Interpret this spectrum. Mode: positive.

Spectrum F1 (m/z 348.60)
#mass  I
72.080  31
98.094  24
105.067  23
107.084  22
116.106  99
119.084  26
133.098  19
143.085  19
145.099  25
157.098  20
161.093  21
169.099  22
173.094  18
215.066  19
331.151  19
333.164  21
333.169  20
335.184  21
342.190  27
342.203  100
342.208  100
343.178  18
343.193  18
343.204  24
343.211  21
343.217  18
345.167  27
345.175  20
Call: Fragments with one fitting formula: 143.085 C11H11+. Eluted at 8.1 min.

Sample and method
Source given for the study: Water
Study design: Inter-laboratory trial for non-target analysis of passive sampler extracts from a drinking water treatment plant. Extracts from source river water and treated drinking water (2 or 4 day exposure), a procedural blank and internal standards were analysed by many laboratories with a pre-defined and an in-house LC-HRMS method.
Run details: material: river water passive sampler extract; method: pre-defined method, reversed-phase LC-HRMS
Tags: Network
